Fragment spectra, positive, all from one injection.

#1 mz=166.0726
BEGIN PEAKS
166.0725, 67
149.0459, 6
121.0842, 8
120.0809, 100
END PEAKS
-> Best ion formula, uncertain: C6H8N5O+. Much of the strong signal is not assigned to this ion. RT = 164 s CE 35.

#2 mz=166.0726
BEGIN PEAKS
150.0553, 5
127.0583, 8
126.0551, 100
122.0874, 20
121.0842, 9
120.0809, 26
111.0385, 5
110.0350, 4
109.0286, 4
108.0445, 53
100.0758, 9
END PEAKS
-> Composition C6H8N5O+; not identified further. This scan alone may not settle the call. The spectrum may be mixed. RT = 166 s CE 35.

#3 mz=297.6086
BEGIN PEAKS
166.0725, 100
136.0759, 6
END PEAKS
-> Unassigned. RT = 165 s CE 35.

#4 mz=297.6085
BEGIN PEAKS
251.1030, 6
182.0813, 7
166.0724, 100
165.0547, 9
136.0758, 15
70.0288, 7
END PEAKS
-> Fragments with one fitting formula: 70.0288 C3H4NO+. RT = 167 s CE 35.

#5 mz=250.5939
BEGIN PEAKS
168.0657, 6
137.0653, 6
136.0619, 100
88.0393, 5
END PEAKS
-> Unknown. RT = 164 s CE 35.

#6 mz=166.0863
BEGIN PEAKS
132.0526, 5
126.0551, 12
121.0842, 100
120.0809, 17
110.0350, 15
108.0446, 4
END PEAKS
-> Composition C9H12NO2+; not identified further. Much of the strong signal is not assigned to this ion. RT = 167 s CE 35.

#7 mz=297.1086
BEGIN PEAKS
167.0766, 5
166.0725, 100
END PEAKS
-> Composition C13H17N2O6+; not identified further. This scan alone may not settle the call. RT = 168 s CE 35.

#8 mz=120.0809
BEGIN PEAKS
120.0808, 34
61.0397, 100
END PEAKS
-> Best ion formula, uncertain: C8H10N+. Possibly formed in the source. Much of the strong signal is not assigned to this ion. RT = 165 s CE 35.

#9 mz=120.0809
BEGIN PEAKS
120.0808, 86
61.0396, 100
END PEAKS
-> Composition C8H10N+; not identified further. Possibly formed in the source. Much of the strong signal is not assigned to this ion. RT = 167 s CE 35.

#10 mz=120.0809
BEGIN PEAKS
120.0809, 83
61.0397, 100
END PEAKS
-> Composition C8H10N+; not identified further. Possibly formed in the source. Much of the strong signal is not assigned to this ion. RT = 167 s CE 35.

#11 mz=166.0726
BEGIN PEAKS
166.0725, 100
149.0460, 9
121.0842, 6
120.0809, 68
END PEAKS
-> Best ion formula, uncertain: C6H8N5O+. RT = 163 s CE 35.

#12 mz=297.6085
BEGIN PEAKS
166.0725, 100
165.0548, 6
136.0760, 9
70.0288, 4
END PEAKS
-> No annotation. RT = 166 s CE 35.

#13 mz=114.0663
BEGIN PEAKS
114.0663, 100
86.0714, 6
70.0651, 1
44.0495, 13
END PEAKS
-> Likely formula C4H7N3O ([M+H]+, ion C4H8N3O+). RT = 166 s CE 35.
Peaks: 44.0495 C2H6N+ (C2H2N2O lost) | 86.0714 C3H8N3+ (CO lost) | 114.0663 C4H8N3O+ precursor
Possible structures for C4H7N3O [M+H]+ (probability): 30% Creatinine, CN1CC(=O)NC1=N | 70% none of these

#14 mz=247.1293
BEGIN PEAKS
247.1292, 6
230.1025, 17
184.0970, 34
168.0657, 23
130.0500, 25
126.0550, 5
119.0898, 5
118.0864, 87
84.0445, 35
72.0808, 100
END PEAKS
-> [M+H]+ of C10H18N2O5; best candidate, uncertain: gamma-glutamylvaline, CC(C)C(NC(=O)CCC(N)C(=O)O)C(=O)O. RT = 163 s CE 35.
Peaks: 72.0808 C4H10N+ | 84.0445 C4H6NO+ | 118.0864 C5H12NO2+ | 126.0550 C6H8NO2+ | 130.0500 C5H8NO3+ | 168.0657 C8H10NO3+ (C2H9NO2 lost) | 184.0970 C9H14NO3+ (CH5NO2 lost) | 230.1025 C10H16NO5+ (NH3 lost) | 247.1292 C10H19N2O5+ precursor
Possible structures for C10H18N2O5 [M+H]+ (probability): 70% gamma-glutamylvaline, CC(C)C(NC(=O)CCC(N)C(=O)O)C(=O)O | 4% 2-amino-5-[[(1S)-1-carboxybutyl]amino]-5-oxopentanoic acid, CCCC(NC(=O)CCC(N)C(=O)O)C(=O)O | 26% none of these

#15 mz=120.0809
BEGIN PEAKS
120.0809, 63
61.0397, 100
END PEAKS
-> Composition C8H10N+; not identified further. Possibly formed in the source. Much of the strong signal is not assigned to this ion. RT = 166 s CE 35.

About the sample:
Instrument: Thermo Orbitrap Exploris 480
This injection: run type: pooled QC; material: Urine; sample source: Solvent Mixture; chromatography: Reversed phase; ACQUITY UPLC HSS C18 (100 x 2.1mm,1.8um)
Study: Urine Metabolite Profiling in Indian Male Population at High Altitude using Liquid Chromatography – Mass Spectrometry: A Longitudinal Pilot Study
